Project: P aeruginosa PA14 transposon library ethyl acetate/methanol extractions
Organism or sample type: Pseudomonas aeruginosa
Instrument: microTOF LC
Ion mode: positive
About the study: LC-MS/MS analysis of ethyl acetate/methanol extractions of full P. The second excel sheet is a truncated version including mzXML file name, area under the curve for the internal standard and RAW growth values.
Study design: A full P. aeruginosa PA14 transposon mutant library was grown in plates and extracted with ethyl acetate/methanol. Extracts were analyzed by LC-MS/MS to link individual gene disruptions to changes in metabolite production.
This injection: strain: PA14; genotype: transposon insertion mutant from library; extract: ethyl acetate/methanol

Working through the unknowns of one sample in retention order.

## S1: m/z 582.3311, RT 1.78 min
129.101:100[C6H13N2O+] 215.143:63[C15H19O+] 240.129:54[C6H18N5O5+] 582.328:46[C26H44N7O8+ precursor] 465.238:21[C22H33N4O7+ (loss of C4H11N3O)] 368.195:20[C16H26N5O5+] 351.166:19 343.230:18 267.146:15 536.297:13
Annotation: Likely formula C26H43N7O8 ([M+H]+, ion C26H44N7O8+). Class: Polypeptides. This scan alone may not settle the call. Confidence 0.91.
Possible structures for C26H43N7O8 [M+H]+ (probability): CC(C)C(NC(=O)C1CCCN1C(=O)C(CCCCN)NC(=O)C(CCC(N)=O)NC(=O)C1CCC(=O)N1)C(=O)O (in silico): 0.15; not listed: 0.85

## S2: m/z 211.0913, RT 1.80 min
211.088:100[C10H15N2OS+ precursor] 168.070:84 183.093:43 196.065:37 169.070:23 197.067:9 184.095:6 182.088:4 181.079:4[C9H13N2S+ (loss of CH2O)] 93.043:3
Annotation: Best ion formula, uncertain: C10H15N2OS+. This ion alone may not settle the call. Confidence 0.78.

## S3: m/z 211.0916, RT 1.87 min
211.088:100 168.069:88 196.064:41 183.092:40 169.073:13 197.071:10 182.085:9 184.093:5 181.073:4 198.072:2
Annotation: Best ion formula, uncertain: C10H15N2OS+. This ion alone may not settle the call.

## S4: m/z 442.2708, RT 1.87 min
244.131:100[C10H18N3O4+ (loss of C10H18N2O2)] 230.113:59[C9H16N3O4+] 213.092:27[C14H13O2+] 147.077:24[C5H11N2O3+] 227.102:19[C10H15N2O4+] 185.165:13[C10H21N2O+] 173.128:11[C8H17N2O2+] 86.093:9 245.132:8 70.061:8
Annotation: Likely formula C20H35N5O6 ([M+H]+, ion C20H36N5O6+). Confidence 0.82.
Possible structures for C20H35N5O6 [M+H]+ (probability): CCC(C)C(N)C(=O)NC(C(=O)N1CCCC1C(=O)NC(CC(N)=O)C(=O)O)C(C)C (in silico): 0.06; CC(C)CC(N)C(=O)NC(C(=O)N1CCCC1C(=O)NC(CC(N)=O)C(=O)O)C(C)C (in silico): 0.04; not listed: 0.90

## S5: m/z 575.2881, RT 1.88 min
428.212:100 217.130:76[C8H17N4O3+] 331.159:73 245.131:61 226.119:50[C10H16N3O3+] 430.217:28 244.121:25[C12H14N5O+] 429.216:25 216.104:24 218.137:20
Annotation: [M+H]+ of C27H38N6O8; a weak lead is NC(=O)CCC(NC(=O)C1CCCN1C(=O)C1CCCN1C(=O)C(N)Cc1ccccc1)C(=O)NC(CO)C(=O)O or something close to it. Class: Polypeptides. This scan alone may not settle the call. Confidence 0.64.
Possible structures for C27H38N6O8 [M+H]+ (probability): NC(=O)CCC(NC(=O)C1CCCN1C(=O)C1CCCN1C(=O)C(N)Cc1ccccc1)C(=O)NC(CO)C(=O)O: 0.64; not listed: 0.36

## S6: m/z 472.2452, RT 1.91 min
208.108:100[C10H14N3O2+] 229.120:67 209.095:56 181.097:54[C9H13N2O2+] 454.228:51[C20H32N5O7+ (loss of H2O)] 180.115:43 183.114:42[C9H15N2O2+] 355.165:33 244.133:22[C15H18NO2+] 356.167:16
Annotation: Likely formula C20H33N5O8 ([M+H]+, ion C20H34N5O8+). This scan alone may not settle the call. Confidence 0.77.

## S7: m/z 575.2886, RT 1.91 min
428.213:100 217.131:77 245.130:58 226.122:53[C15H16NO+] 331.159:38 216.101:30[C13H14NO2+] 120.079:20[C8H10N+] 429.226:16 332.163:15 195.112:14[C10H15N2O2+]
Annotation: [M+H]+ of C27H38N6O8; a weak lead is NC(=O)CCC(NC(=O)C1CCCN1C(=O)C1CCCN1C(=O)C(N)Cc1ccccc1)C(=O)NC(CO)C(=O)O or something close to it. This scan alone may not settle the call. Confidence 0.67.
Possible structures for C27H38N6O8 [M+H]+ (probability): NC(=O)CCC(NC(=O)C1CCCN1C(=O)C1CCCN1C(=O)C(N)Cc1ccccc1)C(=O)NC(CO)C(=O)O: 0.67; not listed: 0.33

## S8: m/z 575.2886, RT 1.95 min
217.131:100[C8H17N4O3+] 428.212:89 245.130:54 226.120:46 331.162:41 429.217:33 261.121:18 215.142:17 195.112:17[C10H15N2O2+] 198.123:16[C9H16N3O2+]
Annotation: [M+H]+ of C27H38N6O8; a weak lead is NC(=O)CCC(NC(=O)C1CCCN1C(=O)C1CCCN1C(=O)C(N)Cc1ccccc1)C(=O)NC(CO)C(=O)O or something close to it. This scan alone may not settle the call. Confidence 0.67.
Possible structures for C27H38N6O8 [M+H]+ (probability): NC(=O)CCC(NC(=O)C1CCCN1C(=O)C1CCCN1C(=O)C(N)Cc1ccccc1)C(=O)NC(CO)C(=O)O: 0.67; not listed: 0.33
